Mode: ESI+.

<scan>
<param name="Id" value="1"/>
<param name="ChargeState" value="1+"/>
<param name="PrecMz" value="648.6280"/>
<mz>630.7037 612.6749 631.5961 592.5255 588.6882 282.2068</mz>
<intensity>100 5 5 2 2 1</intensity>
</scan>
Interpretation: The ion is C42H82NO3+. This scan alone may not settle the call. Some main peaks are unassigned, so the spectrum may be mixed. tR 3844 s.

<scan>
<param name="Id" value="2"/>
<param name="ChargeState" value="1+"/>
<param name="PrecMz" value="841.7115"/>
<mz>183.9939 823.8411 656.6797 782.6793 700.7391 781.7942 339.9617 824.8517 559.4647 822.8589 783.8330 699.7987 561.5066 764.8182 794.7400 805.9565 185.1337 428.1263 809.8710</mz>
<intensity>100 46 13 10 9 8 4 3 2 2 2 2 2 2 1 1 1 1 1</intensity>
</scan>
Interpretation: Best ion formula, uncertain: C49H98N2O6P+. This scan alone may not settle the call. tR 3850 s.

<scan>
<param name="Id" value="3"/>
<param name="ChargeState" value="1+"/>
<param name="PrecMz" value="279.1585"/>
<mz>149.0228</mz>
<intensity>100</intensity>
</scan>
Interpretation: Ion C16H23O4+, likely [M+H]+ of C16H22O4; structure open. Likely class: Benzene and substituted derivatives. This scan alone may not settle the call. Estimated probability 0.73. tR 3870 s.
Candidates for C16H22O4 [M+H]+, with the chance of each: Diisobutyl phthalate, CC(C)COC(=O)c1ccccc1C(=O)OCC(C)C: 22%; Dibutyl phthalate, CCCCOC(=O)c1ccccc1C(=O)OCCCC: 4%; Octyl hydrogen phthalate, CCCCCCCCOC(=O)c1ccccc1C(=O)O: 3%; not listed: 71%

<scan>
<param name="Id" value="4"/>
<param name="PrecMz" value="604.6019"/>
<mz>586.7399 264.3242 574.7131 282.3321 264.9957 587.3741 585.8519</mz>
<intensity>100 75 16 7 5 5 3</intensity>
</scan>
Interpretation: The ion is C40H78NO2+. This scan alone may not settle the call. Some main peaks are unassigned, so the spectrum may be mixed. tR 3844 s.

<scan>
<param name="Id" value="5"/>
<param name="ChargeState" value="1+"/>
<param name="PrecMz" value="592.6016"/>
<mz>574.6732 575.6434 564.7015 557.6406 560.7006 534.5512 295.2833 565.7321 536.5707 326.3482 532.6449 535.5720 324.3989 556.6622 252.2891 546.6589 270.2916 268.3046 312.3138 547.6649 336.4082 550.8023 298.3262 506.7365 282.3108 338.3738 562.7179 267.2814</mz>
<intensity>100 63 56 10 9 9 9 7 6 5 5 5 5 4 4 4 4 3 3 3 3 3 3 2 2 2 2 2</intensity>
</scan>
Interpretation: The ion is C39H78NO2+. This scan alone may not settle the call. tR 3868 s.

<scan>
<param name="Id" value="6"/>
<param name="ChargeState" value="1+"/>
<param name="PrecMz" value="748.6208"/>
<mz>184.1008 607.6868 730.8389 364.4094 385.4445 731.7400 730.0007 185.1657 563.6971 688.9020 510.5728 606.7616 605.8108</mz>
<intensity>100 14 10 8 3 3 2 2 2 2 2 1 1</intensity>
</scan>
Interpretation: Best ion formula, uncertain: C42H87NO7P+. This scan alone may not settle the call. Estimated probability 0.75. tR 3867 s.

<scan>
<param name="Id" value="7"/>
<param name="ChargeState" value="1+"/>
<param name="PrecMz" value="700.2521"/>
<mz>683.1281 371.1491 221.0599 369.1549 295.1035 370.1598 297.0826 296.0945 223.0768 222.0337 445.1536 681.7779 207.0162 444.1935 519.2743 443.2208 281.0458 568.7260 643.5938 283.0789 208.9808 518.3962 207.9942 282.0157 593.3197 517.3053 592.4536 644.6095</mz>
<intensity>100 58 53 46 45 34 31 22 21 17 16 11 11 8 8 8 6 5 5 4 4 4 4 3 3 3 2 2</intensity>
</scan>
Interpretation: Likely siloxane background ion. This scan alone may not settle the call. Estimated probability 0.93. tR 3835 s.

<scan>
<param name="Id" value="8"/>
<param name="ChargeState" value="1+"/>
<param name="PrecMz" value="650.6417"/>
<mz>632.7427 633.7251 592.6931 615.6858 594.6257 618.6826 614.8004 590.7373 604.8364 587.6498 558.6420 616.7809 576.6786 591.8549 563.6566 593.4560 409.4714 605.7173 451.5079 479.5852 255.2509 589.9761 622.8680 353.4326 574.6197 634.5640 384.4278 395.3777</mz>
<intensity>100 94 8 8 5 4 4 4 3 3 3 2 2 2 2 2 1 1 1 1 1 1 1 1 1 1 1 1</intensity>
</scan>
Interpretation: The ion is C42H84NO3+. This scan alone may not settle the call. Some main peaks are unassigned, so the spectrum may be mixed. tR 3845 s.

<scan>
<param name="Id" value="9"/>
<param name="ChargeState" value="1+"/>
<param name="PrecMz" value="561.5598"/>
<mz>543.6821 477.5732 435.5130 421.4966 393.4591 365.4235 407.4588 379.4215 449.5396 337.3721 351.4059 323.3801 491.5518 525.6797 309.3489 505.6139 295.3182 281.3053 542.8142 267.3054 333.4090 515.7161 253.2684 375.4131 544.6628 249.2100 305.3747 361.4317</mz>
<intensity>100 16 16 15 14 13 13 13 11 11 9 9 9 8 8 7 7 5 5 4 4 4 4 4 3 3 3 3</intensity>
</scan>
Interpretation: Best ion formula, uncertain: C38H73O2+. This scan alone may not settle the call. Some main peaks are unassigned, so the spectrum may be mixed. tR 3832 s.

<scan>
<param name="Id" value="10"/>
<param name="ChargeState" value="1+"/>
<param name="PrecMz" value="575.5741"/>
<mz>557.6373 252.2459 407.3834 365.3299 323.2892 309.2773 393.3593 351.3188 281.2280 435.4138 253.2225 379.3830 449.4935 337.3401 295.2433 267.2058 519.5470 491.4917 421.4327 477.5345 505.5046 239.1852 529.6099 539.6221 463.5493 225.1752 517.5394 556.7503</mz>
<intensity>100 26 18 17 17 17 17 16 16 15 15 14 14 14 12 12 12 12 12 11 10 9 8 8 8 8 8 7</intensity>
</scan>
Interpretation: The ion is C39H75O2+. Another ion of the same compound would help confirm this. Some main peaks are unassigned, so the spectrum may be mixed. tR 3866 s.

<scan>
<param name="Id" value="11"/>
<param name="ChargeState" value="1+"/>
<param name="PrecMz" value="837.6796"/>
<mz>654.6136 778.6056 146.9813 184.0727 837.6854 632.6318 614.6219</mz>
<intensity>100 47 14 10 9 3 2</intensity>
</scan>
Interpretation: Precursor loses C3H9N to 778.6056. Fragment formulas: 778.6056 C44H86NNaO6P+, 146.9813 C2H5NaO4P+. Likely the lipid SM 42:1;O2 (C47H95N2O6P, [M+Na]+). Estimated probability 0.83. tR 3857 s.

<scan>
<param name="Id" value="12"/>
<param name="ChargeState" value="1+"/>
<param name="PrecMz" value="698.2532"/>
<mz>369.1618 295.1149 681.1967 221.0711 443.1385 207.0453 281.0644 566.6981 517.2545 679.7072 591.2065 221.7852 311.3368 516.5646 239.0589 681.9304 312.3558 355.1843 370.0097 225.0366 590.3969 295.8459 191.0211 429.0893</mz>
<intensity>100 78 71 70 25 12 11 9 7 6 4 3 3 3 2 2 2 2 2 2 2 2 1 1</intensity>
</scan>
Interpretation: Likely siloxane background ion. This scan alone may not settle the call. Estimated probability 0.93. tR 3833 s.

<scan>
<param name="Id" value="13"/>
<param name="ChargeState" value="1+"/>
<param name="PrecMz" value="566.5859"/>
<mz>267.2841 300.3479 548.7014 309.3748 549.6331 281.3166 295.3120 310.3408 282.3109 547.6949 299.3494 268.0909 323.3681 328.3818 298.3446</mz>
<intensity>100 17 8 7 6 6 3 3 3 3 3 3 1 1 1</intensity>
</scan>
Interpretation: Best ion formula, uncertain: C37H76NO2+. This scan alone may not settle the call. Some main peaks are unassigned, so the spectrum may be mixed. tR 3848 s.

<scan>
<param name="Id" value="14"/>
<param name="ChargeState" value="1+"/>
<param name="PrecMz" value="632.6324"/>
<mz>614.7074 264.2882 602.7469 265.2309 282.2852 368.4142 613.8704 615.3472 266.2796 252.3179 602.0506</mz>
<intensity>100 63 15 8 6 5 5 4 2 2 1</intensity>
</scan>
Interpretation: The ion is C42H82NO2+. This scan alone may not settle the call. Some main peaks are unassigned, so the spectrum may be mixed. tR 3843 s.

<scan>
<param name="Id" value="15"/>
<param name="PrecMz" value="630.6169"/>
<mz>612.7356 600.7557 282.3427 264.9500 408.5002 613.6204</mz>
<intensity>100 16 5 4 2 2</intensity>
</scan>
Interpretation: The ion is C42H80NO2+. This scan alone may not settle the call. Some main peaks are unassigned, so the spectrum may be mixed. tR 3843 s.

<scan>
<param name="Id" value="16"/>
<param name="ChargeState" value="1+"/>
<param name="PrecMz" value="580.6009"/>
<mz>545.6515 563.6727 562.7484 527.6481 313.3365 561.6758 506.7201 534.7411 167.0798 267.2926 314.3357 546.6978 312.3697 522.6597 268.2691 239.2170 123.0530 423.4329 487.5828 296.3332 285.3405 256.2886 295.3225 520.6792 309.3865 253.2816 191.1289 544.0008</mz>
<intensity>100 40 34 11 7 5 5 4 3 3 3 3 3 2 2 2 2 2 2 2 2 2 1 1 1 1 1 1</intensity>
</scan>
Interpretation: Best ion formula, uncertain: C38H78NO2+. tR 3884 s.

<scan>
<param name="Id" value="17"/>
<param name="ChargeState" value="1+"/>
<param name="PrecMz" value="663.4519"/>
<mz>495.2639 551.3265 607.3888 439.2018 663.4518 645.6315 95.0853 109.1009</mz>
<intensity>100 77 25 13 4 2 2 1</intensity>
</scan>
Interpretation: Precursor loses C4H8 to 607.3888. Main product ions: 607.3888 C38H56O4P+, 551.3265 C34H48O4P+, 495.2639 C30H40O4P+, 439.2018 C26H32O4P+. [M+H]+ of C42H63O4P; probably Tris(2,4-di-tert-butylphenyl)phosphate, CC(C)(C)c1ccc(OP(=O)(Oc2ccc(C(C)(C)C)cc2C(C)(C)C)Oc2ccc(C(C)(C)C)cc2C(C)(C)C)c(C(C)(C)C)c1 or a near isomer. Estimated probability 0.75. tR 3863 s.
Candidates for C42H63O4P [M+H]+, with the chance of each: Tris(2,4-di-tert-butylphenyl)phosphate, CC(C)(C)c1ccc(OP(=O)(Oc2ccc(C(C)(C)C)cc2C(C)(C)C)Oc2ccc(C(C)(C)C)cc2C(C)(C)C)c(C(C)(C)C)c1: 40%; tris(3,5-ditert-butylphenyl) phosphate, CC(C)(C)c1cc(OP(=O)(Oc2cc(C(C)(C)C)cc(C(C)(C)C)c2)Oc2cc(C(C)(C)C)cc(C(C)(C)C)c2)cc(C(C)(C)C)c1: 4%; not listed: 56%

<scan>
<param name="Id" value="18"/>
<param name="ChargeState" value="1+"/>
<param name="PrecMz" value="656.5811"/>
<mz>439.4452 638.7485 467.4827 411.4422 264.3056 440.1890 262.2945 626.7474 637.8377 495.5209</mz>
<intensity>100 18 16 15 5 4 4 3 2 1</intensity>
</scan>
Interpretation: The ion is C39H78NO6+. This scan alone may not settle the call. Some main peaks are unassigned, so the spectrum may be mixed. tR 3875 s.

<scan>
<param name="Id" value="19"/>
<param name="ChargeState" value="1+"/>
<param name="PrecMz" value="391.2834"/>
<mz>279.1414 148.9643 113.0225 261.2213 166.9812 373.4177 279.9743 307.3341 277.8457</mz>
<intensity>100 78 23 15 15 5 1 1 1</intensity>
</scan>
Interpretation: Best ion formula, uncertain: C24H39O4+. This scan alone may not settle the call. Some main peaks are unassigned, so the spectrum may be mixed. tR 3871 s.

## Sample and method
Sample origin: Homo sapiens
MS platform: LTQ Orbitrap Velos
Run details: time: 12 h; method: lipidomics LC-MS/MS, HSST3 column, positive mode; treatment: mock infection (control); material: primary lung fibroblasts
Data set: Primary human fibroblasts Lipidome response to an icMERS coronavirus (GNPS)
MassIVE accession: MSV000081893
